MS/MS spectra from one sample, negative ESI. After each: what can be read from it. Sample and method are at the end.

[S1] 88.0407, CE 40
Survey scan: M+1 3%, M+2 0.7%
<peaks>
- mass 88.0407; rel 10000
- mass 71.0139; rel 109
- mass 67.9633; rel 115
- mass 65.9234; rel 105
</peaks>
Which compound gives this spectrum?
Ion formula probably C3H6NO2-. tR 5.4 min.

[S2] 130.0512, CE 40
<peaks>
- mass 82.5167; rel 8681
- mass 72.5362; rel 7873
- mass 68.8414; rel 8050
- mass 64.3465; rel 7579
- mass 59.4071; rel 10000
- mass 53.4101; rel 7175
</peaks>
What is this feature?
Ion formula C5H8NO3-; adduct and structure open. This scan alone may not settle the call. The spectrum may be mixed. tR 5.5 min.

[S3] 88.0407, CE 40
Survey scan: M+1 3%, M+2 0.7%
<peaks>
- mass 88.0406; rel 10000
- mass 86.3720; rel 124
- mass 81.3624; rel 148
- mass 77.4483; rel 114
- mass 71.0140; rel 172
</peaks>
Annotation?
Ion formula probably C3H6NO2-. May be an in-source fragment. tR 5.6 min.

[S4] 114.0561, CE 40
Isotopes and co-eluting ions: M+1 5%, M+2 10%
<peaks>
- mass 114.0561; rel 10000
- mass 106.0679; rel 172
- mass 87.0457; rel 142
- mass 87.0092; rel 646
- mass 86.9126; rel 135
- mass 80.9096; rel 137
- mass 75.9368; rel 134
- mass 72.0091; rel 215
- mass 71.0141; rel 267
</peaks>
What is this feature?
Ion formula C5H8NO2-; adduct and structure open. This scan alone may not settle the call. tR 5.6 min.

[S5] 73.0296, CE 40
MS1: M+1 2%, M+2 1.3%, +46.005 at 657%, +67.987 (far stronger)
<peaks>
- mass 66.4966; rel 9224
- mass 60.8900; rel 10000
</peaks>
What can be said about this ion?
Ion formula probably C3H5O2-. May be an in-source fragment. Some main peaks are unassigned, so the spectrum may be mixed. tR 5.7 min.

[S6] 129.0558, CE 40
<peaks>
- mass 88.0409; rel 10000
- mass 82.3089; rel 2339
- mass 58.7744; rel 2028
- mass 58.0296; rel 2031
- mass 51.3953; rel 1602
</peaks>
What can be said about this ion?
Ion formula probably C6H9O3-. This scan alone may not settle the call. Some main peaks are unassigned, so the spectrum may be mixed. The spectrum may be mixed. tR 5.7 min.

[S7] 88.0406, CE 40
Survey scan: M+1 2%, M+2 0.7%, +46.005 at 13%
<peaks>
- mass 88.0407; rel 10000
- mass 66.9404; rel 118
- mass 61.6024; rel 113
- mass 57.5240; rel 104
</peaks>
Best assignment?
Ion formula probably C3H6NO2-. May be an in-source fragment. tR 5.8 min.

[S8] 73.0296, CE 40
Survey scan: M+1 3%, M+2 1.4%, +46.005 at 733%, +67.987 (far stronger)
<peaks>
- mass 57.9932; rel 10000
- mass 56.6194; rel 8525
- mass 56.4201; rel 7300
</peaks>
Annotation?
Ion formula C3H5O2-; adduct and structure open. May be an in-source fragment. Some main peaks are unassigned, so the spectrum may be mixed. tR 5.9 min.

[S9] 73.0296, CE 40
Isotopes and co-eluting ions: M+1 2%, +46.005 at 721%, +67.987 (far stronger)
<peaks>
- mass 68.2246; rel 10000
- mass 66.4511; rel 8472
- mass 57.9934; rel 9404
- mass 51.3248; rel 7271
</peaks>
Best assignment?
Ion formula probably C3H5O2-. May be an in-source fragment. Some main peaks are unassigned, so the spectrum may be mixed. tR 6.0 min.

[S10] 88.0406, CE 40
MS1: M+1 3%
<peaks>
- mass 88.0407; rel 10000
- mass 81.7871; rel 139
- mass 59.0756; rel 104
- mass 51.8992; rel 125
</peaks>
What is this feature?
Ion formula probably C3H6NO2-. This scan alone may not settle the call. tR 6.2 min.

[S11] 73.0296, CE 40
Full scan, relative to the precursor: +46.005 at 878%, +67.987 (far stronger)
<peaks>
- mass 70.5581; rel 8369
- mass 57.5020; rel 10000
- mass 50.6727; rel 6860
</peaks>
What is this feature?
Ion formula probably C3H5O2-. May be an in-source fragment. Some main peaks are unassigned, so the spectrum may be mixed. tR 6.2 min.

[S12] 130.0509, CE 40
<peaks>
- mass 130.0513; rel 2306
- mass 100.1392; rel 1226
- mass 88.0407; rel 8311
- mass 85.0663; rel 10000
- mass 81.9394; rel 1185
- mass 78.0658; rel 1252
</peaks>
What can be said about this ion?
Ion formula C5H8NO3-; adduct and structure open. The spectrum may be mixed. tR 6.3 min.

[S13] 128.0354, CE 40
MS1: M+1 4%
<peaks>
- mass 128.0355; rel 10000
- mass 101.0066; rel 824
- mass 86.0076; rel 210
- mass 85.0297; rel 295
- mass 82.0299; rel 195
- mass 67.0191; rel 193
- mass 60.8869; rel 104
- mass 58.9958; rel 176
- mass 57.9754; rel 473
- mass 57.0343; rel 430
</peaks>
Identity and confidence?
Ion formula C5H6NO3-; adduct and structure open. tR 6.3 min.

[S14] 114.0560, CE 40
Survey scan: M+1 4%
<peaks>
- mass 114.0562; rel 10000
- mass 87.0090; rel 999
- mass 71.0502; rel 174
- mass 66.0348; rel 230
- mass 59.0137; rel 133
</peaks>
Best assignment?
Ion formula C5H8NO2-; adduct and structure open. tR 6.4 min.

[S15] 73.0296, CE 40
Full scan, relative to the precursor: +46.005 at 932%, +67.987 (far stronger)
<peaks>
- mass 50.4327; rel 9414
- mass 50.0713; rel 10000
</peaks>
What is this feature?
Ion formula probably C3H5O2-. May be an in-source fragment. Some main peaks are unassigned, so the spectrum may be mixed. tR 6.4 min.

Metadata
Organism: Mus musculus
Mass spectrometer: Thermo Q Exactive Orbitrap
Genotype: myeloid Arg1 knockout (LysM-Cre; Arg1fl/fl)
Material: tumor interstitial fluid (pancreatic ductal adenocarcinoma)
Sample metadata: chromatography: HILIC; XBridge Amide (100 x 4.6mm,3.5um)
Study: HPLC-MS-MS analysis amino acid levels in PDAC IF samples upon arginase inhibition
